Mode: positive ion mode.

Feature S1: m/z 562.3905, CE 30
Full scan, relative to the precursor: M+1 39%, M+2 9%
- 191.1800 | 100 [C14H23+],
- 203.1800 | 76 [C15H23+],
- 124.0396 | 65 [C6H6NO2+],
- 189.1644 | 53 [C14H21+],
- 95.0857 | 34 [C7H11+],
- 135.1171 | 33 [C10H15+],
- 109.1011 | 19 [C8H13+],
- 121.1012 | 18 [C9H13+],
- 525.5156 | 18,
- 107.0856 | 17 [C8H11+],
- 562.3972 | 16 [C36H52NO4+ (precursor)],
- 81.0699 | 16 [C6H9+],
- 163.1488 | 16 [C12H19+],
- 123.1176 | 15 [C9H15+],
- 177.1641 | 13 [C13H21+],
- 147.1177 | 12 [C11H15+],
- 175.1488 | 11 [C13H19+],
- 149.1328 | 10 [C11H17+],
- 217.1962 | 10 [C16H25+],
- 317.2950 | 9,
- 161.1325 | 9 [C12H17+],
- 192.1836 | 9
Best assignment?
[M+H]+ of C36H51NO4; a weak lead is CC1CCC2(C(=O)O)CCC3(C)C(=CCC4C5(C)CCC(OC(=O)c6cccnc6)C(C)(C)C5CCC43C)C2C1C or something close to it. Confidence 0.50. It comes off at 408 s.
Chance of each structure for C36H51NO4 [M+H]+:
7% CC1(C)CCC2(C(=O)O)CCC3(C)C(=CCC4C5(C)CCC(OC(=O)c6cccnc6)C(C)(C)C5CCC43C)C2C1
5% CC1CCC2(C(=O)O)CCC3(C)C(=CCC4C5(C)CCC(OC(=O)c6cccnc6)C(C)(C)C5CCC43C)C2C1C
5% C=C(C)C1CCC2(C(=O)O)CCC3(C)C(CCC4C5(C)CCC(OC(=O)c6cccnc6)C(C)(C)C5CCC43C)C12
83% none of these

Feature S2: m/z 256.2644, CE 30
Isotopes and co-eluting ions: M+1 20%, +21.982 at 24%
- 256.2643 | 100 [C16H34NO+ (precursor)],
- 57.0701 | 9 [C4H9+],
- 69.0701 | 8 [C5H9+],
- 88.0759 | 7 [C4H10NO+],
- 83.0855 | 6 [C6H11+],
- 84.0810 | 6 [C5H10N+],
- 55.0544 | 5 [C4H7+],
- 70.0655 | 5 [C4H8N+],
- 102.0916 | 4 [C5H12NO+],
- 97.1014 | 4 [C7H13+],
- 71.0857 | 3 [C5H11+],
- 193.8511 | 2,
- 130.1214 | 2,
- 144.1293 | 2
What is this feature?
Composition C16H34NO+; not identified further. A better scan would help confirm this. Confidence 0.98. It comes off at 413 s.

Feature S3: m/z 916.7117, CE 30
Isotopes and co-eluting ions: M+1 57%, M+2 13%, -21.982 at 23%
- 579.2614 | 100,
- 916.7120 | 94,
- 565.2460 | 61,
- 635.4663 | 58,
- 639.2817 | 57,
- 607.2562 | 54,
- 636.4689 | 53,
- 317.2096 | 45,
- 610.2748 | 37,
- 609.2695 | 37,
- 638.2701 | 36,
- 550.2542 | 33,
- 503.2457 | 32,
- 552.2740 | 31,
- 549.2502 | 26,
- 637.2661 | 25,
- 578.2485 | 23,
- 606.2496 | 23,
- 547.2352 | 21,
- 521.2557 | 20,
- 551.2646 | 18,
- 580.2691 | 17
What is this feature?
Best ion formula, uncertain: C57H96NaO7+. The selected precursor is its M+1 isotope peak. It comes off at 414 s.

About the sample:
Instrument: Thermo Orbitrap Exploris 120
Study design: Psychrophilic and thermophilic bacterial isolates from raw cow milk were re-inoculated into sterilized milk to profile their metabolites. The study asks how the two groups differ in metabolic signatures relevant to milk spoilage and safety. Each isolate has one run per ion mode.
Group: thermophile
Method: positive ion mode
Treatment: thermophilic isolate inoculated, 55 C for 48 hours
Strain: isolate GR1
Material: sterilized milk culture
Project: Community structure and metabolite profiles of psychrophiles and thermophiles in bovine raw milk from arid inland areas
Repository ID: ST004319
